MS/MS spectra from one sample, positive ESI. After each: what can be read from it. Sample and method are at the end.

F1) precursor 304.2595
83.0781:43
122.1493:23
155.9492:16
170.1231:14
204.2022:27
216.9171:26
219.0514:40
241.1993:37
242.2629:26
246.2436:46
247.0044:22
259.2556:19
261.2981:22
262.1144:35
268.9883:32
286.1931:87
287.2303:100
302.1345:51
Ion formula C18H35NNaO+; adduct and structure open. Another ion of the same compound would help confirm this. Retention 86.6 min.

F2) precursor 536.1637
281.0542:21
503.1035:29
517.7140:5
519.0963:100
Reads as siloxane background ion. This scan alone may not settle the call. Retention 86.6 min.

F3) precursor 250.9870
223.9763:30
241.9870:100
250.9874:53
Reads as inorganic or metal-containing ion. Retention 86.7 min.

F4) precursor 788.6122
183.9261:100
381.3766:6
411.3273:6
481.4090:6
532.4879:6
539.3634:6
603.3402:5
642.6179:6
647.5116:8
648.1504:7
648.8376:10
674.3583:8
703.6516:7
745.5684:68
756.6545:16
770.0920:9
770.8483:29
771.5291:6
Ion formula probably C44H87NO8P+. This scan alone may not settle the call. Retention 86.7 min.

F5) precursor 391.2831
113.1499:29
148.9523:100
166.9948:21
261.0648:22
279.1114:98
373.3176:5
Ion formula probably C24H39O4+. This scan alone may not settle the call. Some main peaks are unassigned, so the spectrum may be mixed. Retention 86.8 min.

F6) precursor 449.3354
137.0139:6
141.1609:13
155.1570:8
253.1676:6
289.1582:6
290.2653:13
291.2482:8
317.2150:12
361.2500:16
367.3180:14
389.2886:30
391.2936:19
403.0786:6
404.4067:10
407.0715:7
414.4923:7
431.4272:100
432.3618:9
Ion formula probably C26H45N2O4+. This scan alone may not settle the call. Retention 86.8 min.

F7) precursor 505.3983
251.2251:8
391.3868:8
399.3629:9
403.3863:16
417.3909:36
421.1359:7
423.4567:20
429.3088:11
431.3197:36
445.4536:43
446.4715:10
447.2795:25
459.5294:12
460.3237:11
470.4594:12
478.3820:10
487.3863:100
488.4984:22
Ion formula probably C30H53N2O4+. Retention 86.8 min.

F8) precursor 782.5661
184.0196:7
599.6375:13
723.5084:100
Ion formula probably C44H81NO8P+. Some main peaks are unassigned, so the spectrum may be mixed. Retention 86.8 min.

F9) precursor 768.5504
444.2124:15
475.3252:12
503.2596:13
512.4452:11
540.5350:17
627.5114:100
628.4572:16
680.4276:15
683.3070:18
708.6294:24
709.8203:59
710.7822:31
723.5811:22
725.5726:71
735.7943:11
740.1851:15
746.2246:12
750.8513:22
Ion formula probably C43H79NO8P+. Retention 86.9 min.

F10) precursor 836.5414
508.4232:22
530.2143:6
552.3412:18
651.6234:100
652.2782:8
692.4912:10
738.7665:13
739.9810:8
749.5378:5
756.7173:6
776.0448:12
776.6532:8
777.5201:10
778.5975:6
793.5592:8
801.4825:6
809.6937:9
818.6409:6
Ion formula probably C46H79NO10P+. This scan alone may not settle the call. Retention 87.0 min.

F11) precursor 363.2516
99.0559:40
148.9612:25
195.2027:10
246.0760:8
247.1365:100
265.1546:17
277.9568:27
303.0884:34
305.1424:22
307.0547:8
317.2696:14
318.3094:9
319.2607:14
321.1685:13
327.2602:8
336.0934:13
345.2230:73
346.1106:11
Ion formula C22H35O4+; adduct and structure open. This scan alone may not settle the call. Some main peaks are unassigned, so the spectrum may be mixed. Retention 87.0 min.

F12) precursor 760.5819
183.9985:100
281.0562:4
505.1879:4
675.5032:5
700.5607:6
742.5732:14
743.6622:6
Ion formula C42H83NO8P+; adduct and structure open. This scan alone may not settle the call. Retention 87.1 min.

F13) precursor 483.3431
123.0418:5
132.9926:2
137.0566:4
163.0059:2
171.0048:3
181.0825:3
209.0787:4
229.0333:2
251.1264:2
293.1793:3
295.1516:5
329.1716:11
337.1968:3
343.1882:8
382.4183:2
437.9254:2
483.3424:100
Ion formula probably C29H48NaO4+. Retention 87.1 min.
Peak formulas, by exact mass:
123.0418 C5H8NaO2+
137.0566 C6H10NaO2+
181.0825 C8H14NaO3+
209.0787 C9H14NaO4+
251.1264 C14H19O4+
329.1716 C18H26NaO4+ (loss of C11H22)
343.1882 C19H28NaO4+ (loss of C10H20)
483.3424 C29H48NaO4+ precursor
Possible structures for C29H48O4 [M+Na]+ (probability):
1-O-decyl 2-O-undecyl benzene-1,2-dicarboxylate, CCCCCCCCCCCOC(=O)c1ccccc1C(=O)OCCCCCCCCCC 0.13
1-O-decyl 2-O-(9-methyldecyl) benzene-1,2-dicarboxylate, CCCCCCCCCCOC(=O)c1ccccc1C(=O)OCCCCCCCCC(C)C 0.08
2-O-(8-methylnonyl) 1-O-undecyl benzene-1,2-dicarboxylate, CCCCCCCCCCCOC(=O)c1ccccc1C(=O)OCCCCCCCC(C)C 0.04
2-O-decan-2-yl 1-O-undecyl benzene-1,2-dicarboxylate, CCCCCCCCCCCOC(=O)c1ccccc1C(=O)OC(C)CCCCCCCC 0.03
not listed 0.72

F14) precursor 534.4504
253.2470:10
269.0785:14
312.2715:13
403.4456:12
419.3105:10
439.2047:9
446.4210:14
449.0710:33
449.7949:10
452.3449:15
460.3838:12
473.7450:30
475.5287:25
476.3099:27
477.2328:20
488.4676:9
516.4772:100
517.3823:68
Ion formula probably C33H60NO4+. This scan alone may not settle the call. Some main peaks are unassigned, so the spectrum may be mixed. Retention 87.2 min.

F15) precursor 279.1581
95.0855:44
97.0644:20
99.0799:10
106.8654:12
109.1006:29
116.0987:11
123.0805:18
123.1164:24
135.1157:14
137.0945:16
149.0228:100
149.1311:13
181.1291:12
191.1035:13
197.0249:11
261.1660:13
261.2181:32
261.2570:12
Likely formula C16H22O4 ([M+H]+, ion C16H23O4+). Class: Benzene and substituted derivatives. This scan alone may not settle the call. Retention 87.2 min.
Peak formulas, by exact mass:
95.0855 C7H11+ (loss of C9H12O4)
97.0644 C6H9O+ (loss of C10H14O3)
99.0799 C6H11O+ (loss of C10H12O3)
109.1006 C8H13+ (loss of C8H10O4)
123.0805 C8H11O+ (loss of C8H12O3)
123.1164 C9H15+ (loss of C7H8O4)
135.1157 C10H15+ (loss of C6H8O4)
149.0228 C8H5O3+ (loss of C8H18O)
Possible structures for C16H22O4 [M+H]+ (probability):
Dibutyl phthalate, CCCCOC(=O)c1ccccc1C(=O)OCCCC 0.08
Diisobutyl phthalate, CC(C)COC(=O)c1ccccc1C(=O)OCC(C)C 0.03
not listed 0.89

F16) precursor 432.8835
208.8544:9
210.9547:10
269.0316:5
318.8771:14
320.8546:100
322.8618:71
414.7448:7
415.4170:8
Reads as inorganic or metal-containing ion. This scan alone may not settle the call. Retention 87.3 min.

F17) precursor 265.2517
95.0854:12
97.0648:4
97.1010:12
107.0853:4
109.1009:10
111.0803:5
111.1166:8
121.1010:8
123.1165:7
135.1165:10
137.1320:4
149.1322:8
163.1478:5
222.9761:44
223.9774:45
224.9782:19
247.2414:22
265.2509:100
Ion formula C18H33O+; adduct and structure open. Retention 87.3 min.

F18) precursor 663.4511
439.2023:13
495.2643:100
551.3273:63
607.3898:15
Likely Tris(2,4-di-tert-butylphenyl)phosphate, CC(C)(C)c1ccc(OP(=O)(Oc2ccc(C(C)(C)C)cc2C(C)(C)C)Oc2ccc(C(C)(C)C)cc2C(C)(C)C)c(C(C)(C)C)c1 (C42H63O4P, [M+H]+). Class: Organic phosphoric acids and derivatives. Retention 87.3 min.
Peak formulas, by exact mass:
439.2023 C26H32O4P+
495.2643 C30H40O4P+ (loss of C12H24)
551.3273 C34H48O4P+ (loss of C8H16)
607.3898 C38H56O4P+ (loss of C4H8)
Possible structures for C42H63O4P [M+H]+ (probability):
Tris(2,4-di-tert-butylphenyl)phosphate, CC(C)(C)c1ccc(OP(=O)(Oc2ccc(C(C)(C)C)cc2C(C)(C)C)Oc2ccc(C(C)(C)C)cc2C(C)(C)C)c(C(C)(C)C)c1 0.80
tris(3,5-ditert-butylphenyl) phosphate, CC(C)(C)c1cc(OP(=O)(Oc2cc(C(C)(C)C)cc(C(C)(C)C)c2)Oc2cc(C(C)(C)C)cc(C(C)(C)C)c2)cc(C(C)(C)C)c1 0.04
not listed 0.16

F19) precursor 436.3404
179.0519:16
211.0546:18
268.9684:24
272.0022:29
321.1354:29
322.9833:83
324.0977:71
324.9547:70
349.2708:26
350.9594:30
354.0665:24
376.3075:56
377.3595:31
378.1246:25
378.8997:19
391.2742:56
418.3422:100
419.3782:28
Ion formula probably C26H46NO4+. Some main peaks are unassigned, so the spectrum may be mixed. Retention 87.4 min.

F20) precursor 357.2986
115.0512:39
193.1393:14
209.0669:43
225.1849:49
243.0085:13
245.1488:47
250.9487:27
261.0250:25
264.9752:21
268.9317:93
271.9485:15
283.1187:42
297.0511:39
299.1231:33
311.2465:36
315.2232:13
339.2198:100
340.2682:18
Ion formula probably C21H41O4+. Some main peaks are unassigned, so the spectrum may be mixed. Retention 87.4 min.

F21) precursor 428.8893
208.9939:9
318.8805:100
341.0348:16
Ion formula C9H16Cl6O4P+; adduct and structure open. This scan alone may not settle the call. Retention 87.4 min.

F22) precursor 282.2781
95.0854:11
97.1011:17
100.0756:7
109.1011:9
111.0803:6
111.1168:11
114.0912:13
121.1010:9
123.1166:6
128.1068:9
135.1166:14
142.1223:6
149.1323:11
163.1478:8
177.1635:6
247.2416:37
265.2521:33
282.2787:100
Tentatively the lipid FA 18:1 amide (C18H35NO, [M+H]+). Retention 87.5 min.
Peak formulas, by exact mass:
95.0854 C7H11+ (loss of C11H25NO)
97.1011 C7H13+ (loss of C11H23NO)
100.0756 C5H10NO+ (loss of C13H26)
109.1011 C8H13+ (loss of C10H23NO)
111.0803 C7H11O+ (loss of C11H25N)
111.1168 C8H15+ (loss of C10H21NO)
114.0912 C6H12NO+ (loss of C12H24)
121.1010 C9H13+ (loss of C9H23NO)
123.1166 C9H15+ (loss of C9H21NO)
128.1068 C7H14NO+ (loss of C11H22)
135.1166 C10H15+ (loss of C8H21NO)
142.1223 C8H16NO+ (loss of C10H20)
149.1323 C11H17+ (loss of C7H19NO)
247.2416 C18H31+ (loss of H2O + NH3)
265.2521 C18H33O+ (loss of NH3)
282.2787 C18H36NO+ precursor

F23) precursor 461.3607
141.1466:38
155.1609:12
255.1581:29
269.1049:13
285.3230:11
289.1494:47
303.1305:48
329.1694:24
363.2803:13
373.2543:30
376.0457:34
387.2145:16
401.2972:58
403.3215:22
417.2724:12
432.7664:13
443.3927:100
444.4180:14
Ion formula probably C29H49O4+. This scan alone may not settle the call. Some main peaks are unassigned, so the spectrum may be mixed. Retention 87.5 min.

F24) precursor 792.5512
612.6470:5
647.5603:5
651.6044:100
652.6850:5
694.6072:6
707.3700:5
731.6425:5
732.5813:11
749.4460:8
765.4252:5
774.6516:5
Ion formula C45H79NO8P+; adduct and structure open. This scan alone may not settle the call. Retention 87.6 min.

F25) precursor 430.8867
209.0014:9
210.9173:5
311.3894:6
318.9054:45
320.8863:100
Reads as inorganic or metal-containing ion. This scan alone may not settle the call. Retention 87.6 min.

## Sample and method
Organism: Mus musculus
Mass spectrometer: LTQ Orbitrap Velos
Preparation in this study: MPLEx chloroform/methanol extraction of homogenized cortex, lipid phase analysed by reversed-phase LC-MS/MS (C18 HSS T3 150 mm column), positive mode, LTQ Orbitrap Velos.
This injection: strain: C57BL/6J; treatment: mock (PBS); time: 6 days; extract: MPLEx chloroform/methanol, lipid phase; method: LC-MS/MS lipidomics, positive mode, C18 150 mm; material: brain cortex
Study: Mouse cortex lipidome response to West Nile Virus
Tags: omics, lipidomics, WNV
